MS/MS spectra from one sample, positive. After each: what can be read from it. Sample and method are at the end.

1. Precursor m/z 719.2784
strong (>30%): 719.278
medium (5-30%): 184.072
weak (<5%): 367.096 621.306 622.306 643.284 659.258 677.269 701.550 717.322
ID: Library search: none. No formula scored well. Precursor loses C2H2O to 677.269, C2H4O2 to 659.258. It comes off at 4.7 min.

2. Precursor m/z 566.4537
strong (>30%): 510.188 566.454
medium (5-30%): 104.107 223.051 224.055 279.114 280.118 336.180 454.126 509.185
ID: Ion formula probably C30H65NO6P+. It comes off at 4.8 min.

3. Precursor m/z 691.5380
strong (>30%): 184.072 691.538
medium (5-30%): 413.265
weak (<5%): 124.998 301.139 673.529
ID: Ion C37H76N2O7P+, likely [M+H]+ of C37H75N2O7P; structure open. Class: Sphingolipids. It comes off at 4.9 min.
Annotated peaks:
184.072 C5H15NO4P+
413.265 C19H42O7P+
691.538 C37H76N2O7P+ (precursor)

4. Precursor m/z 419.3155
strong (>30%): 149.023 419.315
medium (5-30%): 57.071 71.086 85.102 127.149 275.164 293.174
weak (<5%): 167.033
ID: Likely Diisononyl phthalate, CC(C)CCCCCCOC(=O)c1ccccc1C(=O)OCCCCCCC(C)C or a close isomer (C26H42O4, [M+H]+). Class: Benzene and substituted derivatives. It comes off at 5.0 min.
Chance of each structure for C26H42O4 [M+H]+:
0.76 Diisononyl phthalate, CC(C)CCCCCCOC(=O)c1ccccc1C(=O)OCCCCCCC(C)C
0.08 Bis(3,5,5-trimethylhexyl) phthalate, CC(CCOC(=O)c1ccccc1C(=O)OCCC(C)CC(C)(C)C)CC(C)(C)C
0.16 other
Annotated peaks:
71.086 C5H11+
127.149 C9H19+
149.023 C8H5O3+
167.033 C8H7O4+
275.164 C17H23O3+
293.174 C17H25O4+
419.315 C26H43O4+ (precursor)

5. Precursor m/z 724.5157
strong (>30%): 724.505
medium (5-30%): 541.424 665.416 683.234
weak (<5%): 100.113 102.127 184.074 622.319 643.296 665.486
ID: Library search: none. No formula scored well. By mass alone: 102.127 C6H16N+, 100.113 C6H14N+. It comes off at 5.0 min.

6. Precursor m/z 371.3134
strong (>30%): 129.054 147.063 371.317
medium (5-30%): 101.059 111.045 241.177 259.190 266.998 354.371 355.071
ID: Ion formula probably C22H43O4+. This scan alone may not settle the call. It comes off at 5.0 min.
Annotated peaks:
101.059 C5H9O2+
129.054 C6H9O3+
259.190 C14H27O4+
371.317 C22H43O4+ (precursor)

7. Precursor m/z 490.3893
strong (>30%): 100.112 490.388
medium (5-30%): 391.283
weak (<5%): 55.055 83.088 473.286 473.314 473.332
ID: Ion C30H52NO4+, likely [M+H]+ of C30H51NO4; structure open. It comes off at 5.1 min.
Annotated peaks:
100.112 C6H14N+
391.283 C24H39O4+ (loss of C6H13N)
490.388 C30H52NO4+ (precursor)

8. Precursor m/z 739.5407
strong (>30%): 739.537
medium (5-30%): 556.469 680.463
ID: Ion C39H77N2NaO7P+, likely [M+Na]+ of C39H77N2O7P; structure open. It comes off at 5.1 min.
Annotated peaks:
680.463 C36H68NNaO7P+ (loss of C3H9N)
739.537 C39H77N2NaO7P+ (precursor)

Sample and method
Organism or sample type: Homo sapiens
Preparation in this study: Serum lipid extraction.
Method: LC-QTOF positive mode
Clinical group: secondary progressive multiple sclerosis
Material: serum
Dataset: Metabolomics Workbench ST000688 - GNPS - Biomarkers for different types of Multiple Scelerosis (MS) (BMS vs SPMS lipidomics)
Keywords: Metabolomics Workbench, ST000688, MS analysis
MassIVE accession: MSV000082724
